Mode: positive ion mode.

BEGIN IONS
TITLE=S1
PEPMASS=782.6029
184.0724 15 C5H15NO4P+
590.5779 2
607.5659 3 C39H75O4+
641.5851 59 C43H77O3+
723.4847 1
748.6184 37
782.5975 100 C45H85NO7P+ (precursor)
END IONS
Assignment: Best ion formula, uncertain: C45H85NO7P+. Likely class: Glycerophospholipids. (p = 0.88). tR 7.8 min.

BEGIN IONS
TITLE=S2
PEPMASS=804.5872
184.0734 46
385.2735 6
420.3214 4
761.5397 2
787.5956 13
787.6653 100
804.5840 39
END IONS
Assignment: Composition C47H83NO7P+; not identified further. Much of the strong signal is not assigned to this ion. tR 7.8 min.

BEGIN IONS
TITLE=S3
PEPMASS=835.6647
652.5989 11
750.5782 1
776.5925 20 C44H84NNaO6P+ loss of C3H9N
809.6469 2
819.6915 1
832.9852 1
835.6648 100 C47H93N2NaO6P+ (precursor)
END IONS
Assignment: Likely the lipid SM 42:2;O2 (C47H93N2O6P, [M+Na]+). (p = 0.80). tR 7.8 min.

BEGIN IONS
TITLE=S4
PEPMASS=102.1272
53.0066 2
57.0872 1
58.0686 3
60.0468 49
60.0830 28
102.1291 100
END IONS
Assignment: Best ion formula, uncertain: C6H16N+. tR 7.8 min.

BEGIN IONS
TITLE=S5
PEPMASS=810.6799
184.0728 20
264.2679 26 C18H34N+
282.2782 3
612.6057 11 C42H78NO+
614.6213 2
627.5857 2
630.6179 44 C42H80NO2+
648.6278 6 C42H82NO3+
669.6099 4
751.5248 2
751.5753 4
790.6317 45
792.6702 100 C48H90NO7+ loss of H2O
810.6682 51
END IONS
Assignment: A weak lead: HexCer 42:2;O2, C48H91NO8, [M+H]+. (p = 0.54). tR 8.0 min.

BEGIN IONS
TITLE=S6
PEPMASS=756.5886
184.0715 4 C5H15NO4P+
313.2724 45 C19H37O3+
337.2734 34 C21H37O3+
339.2881 46 C21H39O3+
420.3231 22 C22H47NO4P+
460.2731 2
577.5162 85 C37H69O4+
595.5266 4
612.5516 29
615.5472 2
615.5721 8 C41H75O3+
756.5839 100 C43H83NO7P+ (precursor)
END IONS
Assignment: Ion C43H83NO7P+, likely [M+H]+ of C43H82NO7P; structure open. Likely class: Glycerophospholipids. (p = 0.77). tR 8.0 min.

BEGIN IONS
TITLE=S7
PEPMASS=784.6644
146.9811 2
184.0726 23
219.1732 6 C15H23O+
264.2682 17 C18H34N+
282.2773 2
579.5311 4
586.5914 7 C40H76NO+
601.5148 8
604.5999 30 C40H78NO2+
622.6134 5 C40H80NO3+
641.5823 68 C43H77O3+
642.5856 5
643.5964 100 C43H79O3+
725.5070 15
766.6505 61 C46H88NO7+ loss of H2O
782.5947 86
END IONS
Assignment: Likely the lipid HexCer 40:1;O2 (C46H89NO8, [M+H]+). (p = 0.90). tR 8.0 min.

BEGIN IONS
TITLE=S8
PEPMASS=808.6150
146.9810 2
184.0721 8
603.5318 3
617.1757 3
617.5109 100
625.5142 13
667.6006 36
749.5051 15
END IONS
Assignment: Best ion formula, uncertain: C47H87NO7P+. A better scan would help confirm this. tR 8.0 min.

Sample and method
Sample origin: Mus musculus
Study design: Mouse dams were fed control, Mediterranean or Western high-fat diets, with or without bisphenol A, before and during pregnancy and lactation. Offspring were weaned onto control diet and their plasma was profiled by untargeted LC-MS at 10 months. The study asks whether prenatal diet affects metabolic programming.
Treatment: maternal control diet plus BPA
Time: 10 months
Material: plasma
Data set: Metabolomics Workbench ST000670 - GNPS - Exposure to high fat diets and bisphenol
